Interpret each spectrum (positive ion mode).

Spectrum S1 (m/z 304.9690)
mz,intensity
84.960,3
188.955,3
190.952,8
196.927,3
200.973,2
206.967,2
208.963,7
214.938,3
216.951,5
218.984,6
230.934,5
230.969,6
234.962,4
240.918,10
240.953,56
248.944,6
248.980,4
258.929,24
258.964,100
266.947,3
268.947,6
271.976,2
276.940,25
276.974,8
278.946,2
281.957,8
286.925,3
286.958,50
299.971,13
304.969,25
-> Likely inorganic or metal-containing ion. Confidence 0.80. It comes off at 34 s.

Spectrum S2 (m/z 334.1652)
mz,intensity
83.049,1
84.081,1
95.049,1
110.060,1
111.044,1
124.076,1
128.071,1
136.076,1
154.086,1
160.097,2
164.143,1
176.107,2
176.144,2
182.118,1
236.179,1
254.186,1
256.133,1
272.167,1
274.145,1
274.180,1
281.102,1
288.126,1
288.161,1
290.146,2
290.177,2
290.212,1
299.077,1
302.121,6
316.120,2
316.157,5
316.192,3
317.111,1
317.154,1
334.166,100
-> Ion formula probably C18H24NO5+. This spectrum alone may not be enough to confirm it. It comes off at 41 s.

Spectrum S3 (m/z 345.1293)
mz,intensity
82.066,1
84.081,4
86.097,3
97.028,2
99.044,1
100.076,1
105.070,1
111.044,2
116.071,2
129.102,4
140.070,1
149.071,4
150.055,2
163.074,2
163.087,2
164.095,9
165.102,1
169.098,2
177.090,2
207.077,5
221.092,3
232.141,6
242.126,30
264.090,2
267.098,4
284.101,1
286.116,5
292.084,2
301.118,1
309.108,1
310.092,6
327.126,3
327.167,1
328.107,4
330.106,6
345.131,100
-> Likely formula C14H20N2O8 ([M+H]+, ion C14H21N2O8+). Class: Carboxylic acids and derivatives. Confidence 0.84. It comes off at 57 s.
Annotated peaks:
- m/z 345.131 C14H21N2O8+ precursor
- m/z 330.106 C13H18N2O8+•
- m/z 310.092 C14H16NO7+
- m/z 309.108 C14H17N2O6+
- m/z 286.116 C12H18N2O6+•
- m/z 267.098 C12H15N2O5+
- m/z 242.126 C11H18N2O4+•
- m/z 221.092 C11H13N2O3+
- m/z 207.077 C10H11N2O3+
- m/z 177.090 C11H13O2+
- m/z 169.098 C8H13N2O2+
- m/z 165.102 C9H13N2O+
- m/z 164.095 C9H12N2O+•
- m/z 163.087 C9H11N2O+
- m/z 163.074 C10H11O2+
- m/z 150.055 C8H8NO2+
- m/z 149.071 C8H9N2O+
- m/z 140.070 C7H10NO2+
- m/z 129.102 C6H13N2O+
- m/z 116.071 C5H10NO2+
- m/z 111.044 C6H7O2+
- m/z 105.070 C8H9+
- m/z 100.076 C5H10NO+
- m/z 99.044 C5H7O2+
- m/z 97.028 C5H5O2+
- m/z 86.097 C5H12N+
- m/z 84.081 C5H10N+
- m/z 82.066 C5H8N+

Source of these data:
Source given for the study: Ocean Environmental Samples
Mass spectrometer: Q Exactive
Study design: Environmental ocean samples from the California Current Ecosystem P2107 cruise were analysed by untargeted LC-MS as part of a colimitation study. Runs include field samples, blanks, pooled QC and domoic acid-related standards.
Sample: method: Q Exactive
Study: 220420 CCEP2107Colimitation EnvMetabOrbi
